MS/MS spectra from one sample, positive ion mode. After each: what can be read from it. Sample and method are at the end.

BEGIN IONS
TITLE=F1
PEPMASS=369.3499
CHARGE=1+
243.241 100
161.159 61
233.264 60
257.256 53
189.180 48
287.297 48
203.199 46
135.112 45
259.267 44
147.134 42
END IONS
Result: Ion formula C27H45+; adduct and structure open. This scan alone may not settle the call. Much of the strong signal is not assigned to this ion. Observed at 28.1 min.

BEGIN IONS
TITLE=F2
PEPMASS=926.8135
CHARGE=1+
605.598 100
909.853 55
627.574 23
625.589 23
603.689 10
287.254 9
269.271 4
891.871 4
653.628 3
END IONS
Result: C59H108NO6+; most likely C59H104O6 as [M+NH4]+. No structure assigned. Observed at 28.1 min.
Fragment ions: m/z 625.589 C43H77O2+ | m/z 605.598 C44H77+

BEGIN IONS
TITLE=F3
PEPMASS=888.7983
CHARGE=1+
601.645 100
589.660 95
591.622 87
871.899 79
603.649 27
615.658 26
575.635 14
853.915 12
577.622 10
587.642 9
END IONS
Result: Best ion formula, uncertain: C56H106NO6+. Observed at 28.1 min.

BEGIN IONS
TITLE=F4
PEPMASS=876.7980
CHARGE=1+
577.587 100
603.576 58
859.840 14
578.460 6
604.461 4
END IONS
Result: Best ion formula, uncertain: C55H106NO6+. This scan alone may not settle the call. Observed at 28.2 min.

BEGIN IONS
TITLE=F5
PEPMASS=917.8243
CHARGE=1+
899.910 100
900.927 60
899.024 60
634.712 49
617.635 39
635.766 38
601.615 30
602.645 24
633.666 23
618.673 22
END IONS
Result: Best ion formula, uncertain: C57H109N2O6+. This scan alone may not settle the call. Observed at 28.2 min.

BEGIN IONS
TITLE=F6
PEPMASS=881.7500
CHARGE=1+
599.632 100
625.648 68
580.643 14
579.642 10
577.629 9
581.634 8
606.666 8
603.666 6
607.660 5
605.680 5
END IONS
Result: Ion formula C55H102NaO6+; adduct and structure open. This scan alone may not settle the call. Observed at 28.2 min.

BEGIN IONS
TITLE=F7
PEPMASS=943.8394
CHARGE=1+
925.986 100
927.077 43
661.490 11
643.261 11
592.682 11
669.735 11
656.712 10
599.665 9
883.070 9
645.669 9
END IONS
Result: Best ion formula, uncertain: C59H111N2O6+. This ion alone may not settle the call. Observed at 28.3 min.

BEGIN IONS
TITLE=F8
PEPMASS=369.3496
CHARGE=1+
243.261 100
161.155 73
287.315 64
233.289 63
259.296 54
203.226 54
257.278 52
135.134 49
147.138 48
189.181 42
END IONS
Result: Ion formula C27H45+; adduct and structure open. This scan alone may not settle the call. Much of the strong signal is not assigned to this ion. Observed at 28.3 min.

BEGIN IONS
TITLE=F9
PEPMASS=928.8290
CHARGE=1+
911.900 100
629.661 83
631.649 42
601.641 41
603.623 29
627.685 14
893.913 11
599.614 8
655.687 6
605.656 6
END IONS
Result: Best ion formula, uncertain: C59H110NO6+. Observed at 28.3 min.

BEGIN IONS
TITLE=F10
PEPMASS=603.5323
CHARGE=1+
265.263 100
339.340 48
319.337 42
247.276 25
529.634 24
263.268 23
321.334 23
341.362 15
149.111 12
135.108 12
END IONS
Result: Best ion formula, uncertain: C39H71O4+. Observed at 28.4 min.

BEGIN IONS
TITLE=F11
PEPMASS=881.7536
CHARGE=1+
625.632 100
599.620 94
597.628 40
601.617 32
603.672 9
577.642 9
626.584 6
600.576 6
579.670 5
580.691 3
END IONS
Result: Ion formula C55H102NaO6+; adduct and structure open. This scan alone may not settle the call. Observed at 28.4 min.

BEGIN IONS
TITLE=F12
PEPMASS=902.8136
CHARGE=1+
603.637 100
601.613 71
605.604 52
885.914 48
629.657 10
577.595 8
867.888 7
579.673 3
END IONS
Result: Ion formula C57H108NO6+; adduct and structure open. Observed at 28.4 min.

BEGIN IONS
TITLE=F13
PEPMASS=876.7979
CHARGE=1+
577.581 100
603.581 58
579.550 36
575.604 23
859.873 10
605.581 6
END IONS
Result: Ion formula C55H106NO6+; adduct and structure open. This scan alone may not settle the call. Observed at 28.5 min.

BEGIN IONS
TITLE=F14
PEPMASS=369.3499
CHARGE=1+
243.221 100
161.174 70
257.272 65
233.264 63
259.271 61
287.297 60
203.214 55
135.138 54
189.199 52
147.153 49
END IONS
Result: Ion formula C27H45+; adduct and structure open. This scan alone may not settle the call. Much of the strong signal is not assigned to this ion. Observed at 28.5 min.

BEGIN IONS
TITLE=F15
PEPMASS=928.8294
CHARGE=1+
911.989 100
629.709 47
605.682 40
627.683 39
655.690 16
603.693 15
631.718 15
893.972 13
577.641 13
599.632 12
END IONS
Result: Best ion formula, uncertain: C59H110NO6+. Observed at 28.5 min.

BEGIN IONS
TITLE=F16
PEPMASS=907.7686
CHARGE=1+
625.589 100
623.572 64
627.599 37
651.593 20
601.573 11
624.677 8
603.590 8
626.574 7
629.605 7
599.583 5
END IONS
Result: C57H104NaO6+; most likely C57H104O6 as [M+Na]+. No structure assigned. Likely class: Glycerolipids. This scan alone may not settle the call. Observed at 28.5 min.
Fragment ions: m/z 601.573 C37H77O5+

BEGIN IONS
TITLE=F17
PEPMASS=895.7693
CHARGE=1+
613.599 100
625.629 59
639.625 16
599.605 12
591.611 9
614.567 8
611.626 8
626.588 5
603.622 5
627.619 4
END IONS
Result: Ion formula C56H104NaO6+; adduct and structure open. This scan alone may not settle the call. Observed at 28.5 min.

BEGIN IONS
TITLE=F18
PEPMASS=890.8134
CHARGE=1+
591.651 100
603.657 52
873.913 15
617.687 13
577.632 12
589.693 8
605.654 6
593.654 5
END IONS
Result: Ion formula C56H108NO6+; adduct and structure open. This scan alone may not settle the call. Observed at 28.5 min.

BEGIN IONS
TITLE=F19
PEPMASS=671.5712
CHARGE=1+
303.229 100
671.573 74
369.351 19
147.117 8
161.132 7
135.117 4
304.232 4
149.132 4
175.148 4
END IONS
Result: A weak lead: CE 18:2, C45H76O2, [M+Na]+. Observed at 28.5 min.
Fragment ions: m/z 671.573 C45H76NaO2+ (precursor) | m/z 369.351 C27H45+ | m/z 303.229 C18H32NaO2+ | m/z 161.132 C12H17+ | m/z 147.117 C11H15+

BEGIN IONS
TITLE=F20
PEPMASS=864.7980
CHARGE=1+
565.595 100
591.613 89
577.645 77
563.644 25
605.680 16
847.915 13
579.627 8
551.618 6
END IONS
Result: Best ion formula, uncertain: C54H106NO6+. Observed at 28.5 min.

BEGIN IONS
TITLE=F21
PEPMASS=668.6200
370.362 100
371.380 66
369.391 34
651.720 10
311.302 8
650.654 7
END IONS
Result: Best ion formula, uncertain: C41H82NO5+. This scan alone may not settle the call. Observed at 28.6 min.

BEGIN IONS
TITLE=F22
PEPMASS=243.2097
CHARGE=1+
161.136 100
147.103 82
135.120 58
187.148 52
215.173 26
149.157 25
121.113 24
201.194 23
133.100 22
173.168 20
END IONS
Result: Ion formula C18H27+; adduct and structure open. This scan alone may not settle the call. Much of the strong signal is not assigned to this ion. Observed at 28.6 min.

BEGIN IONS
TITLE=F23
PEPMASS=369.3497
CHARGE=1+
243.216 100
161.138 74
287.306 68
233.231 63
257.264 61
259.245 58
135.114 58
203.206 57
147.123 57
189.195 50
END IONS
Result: Ion formula C27H45+; adduct and structure open. This scan alone may not settle the call. Much of the strong signal is not assigned to this ion. Observed at 28.6 min.

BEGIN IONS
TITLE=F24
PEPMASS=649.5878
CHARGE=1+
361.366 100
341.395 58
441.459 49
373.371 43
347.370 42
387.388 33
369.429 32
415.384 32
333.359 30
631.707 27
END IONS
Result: Best ion formula, uncertain: C45H77O2+. This scan alone may not settle the call. Much of the strong signal is not assigned to this ion. Observed at 28.6 min.

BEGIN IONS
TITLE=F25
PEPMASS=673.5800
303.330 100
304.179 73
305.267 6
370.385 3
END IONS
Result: Best ion formula, uncertain: C45H76NaO2+. What was isolated is the M+2 isotope of that ion. Observed at 28.7 min.

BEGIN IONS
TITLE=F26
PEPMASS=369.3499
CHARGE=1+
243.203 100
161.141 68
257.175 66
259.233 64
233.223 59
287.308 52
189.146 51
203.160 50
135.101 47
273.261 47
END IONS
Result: Ion formula C27H45+; adduct and structure open. This scan alone may not settle the call. Much of the strong signal is not assigned to this ion. Observed at 28.7 min.

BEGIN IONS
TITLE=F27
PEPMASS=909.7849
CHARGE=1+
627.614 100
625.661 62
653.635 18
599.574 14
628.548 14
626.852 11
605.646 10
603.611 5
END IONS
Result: Ion formula C57H106NaO6+; adduct and structure open. This scan alone may not settle the call. Observed at 28.7 min.

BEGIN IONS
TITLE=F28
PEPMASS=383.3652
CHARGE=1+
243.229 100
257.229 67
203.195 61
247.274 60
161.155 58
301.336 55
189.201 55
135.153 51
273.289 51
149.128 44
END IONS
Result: Ion formula C28H47+; adduct and structure open. This scan alone may not settle the call. Much of the strong signal is not assigned to this ion. Observed at 28.9 min.

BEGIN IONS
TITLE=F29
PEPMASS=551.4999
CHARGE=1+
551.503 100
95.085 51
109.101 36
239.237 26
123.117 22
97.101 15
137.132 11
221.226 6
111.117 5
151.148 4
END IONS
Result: Ion formula C35H67O4+; adduct and structure open. Likely class: Glycerolipids. Observed at 28.9 min.
Fragment ions: m/z 551.503 C35H67O4+ (precursor) | m/z 239.237 C16H31O+ | m/z 221.226 C16H29+ | m/z 151.148 C11H19+ | m/z 137.132 C10H17+ | m/z 123.117 C9H15+ | m/z 111.117 C8H15+ | m/z 109.101 C8H13+ | m/z 97.101 C7H13+ | m/z 95.085 C7H11+

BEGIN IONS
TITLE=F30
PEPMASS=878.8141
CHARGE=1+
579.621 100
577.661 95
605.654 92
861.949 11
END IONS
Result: Ion formula C55H108NO6+; adduct and structure open. This scan alone may not settle the call. Observed at 28.9 min.

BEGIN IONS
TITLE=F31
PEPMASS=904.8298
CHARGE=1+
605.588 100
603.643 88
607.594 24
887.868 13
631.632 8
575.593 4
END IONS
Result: Best ion formula, uncertain: C57H110NO6+. This scan alone may not settle the call. Observed at 28.9 min.

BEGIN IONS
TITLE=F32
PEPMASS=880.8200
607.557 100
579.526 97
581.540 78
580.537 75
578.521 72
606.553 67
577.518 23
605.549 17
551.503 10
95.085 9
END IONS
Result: Ion formula C55H108NO6+; adduct and structure open. What was isolated is the M+2 isotope of that ion. Observed at 28.9 min.

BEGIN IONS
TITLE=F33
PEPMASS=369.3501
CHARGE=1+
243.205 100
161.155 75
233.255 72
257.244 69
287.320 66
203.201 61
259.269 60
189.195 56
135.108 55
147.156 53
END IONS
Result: Ion formula C27H45+; adduct and structure open. This scan alone may not settle the call. Much of the strong signal is not assigned to this ion. Observed at 29.0 min.

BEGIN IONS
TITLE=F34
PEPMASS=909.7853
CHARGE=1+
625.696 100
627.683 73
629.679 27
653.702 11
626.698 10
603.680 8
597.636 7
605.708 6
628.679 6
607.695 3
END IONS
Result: Ion formula C57H106NaO6+; adduct and structure open. This scan alone may not settle the call. Observed at 29.0 min.

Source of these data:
Instrument: LTQ Velos ETD
Run type: pooled QC
Method: LC-MS/MS lipidomics, positive mode
Dataset: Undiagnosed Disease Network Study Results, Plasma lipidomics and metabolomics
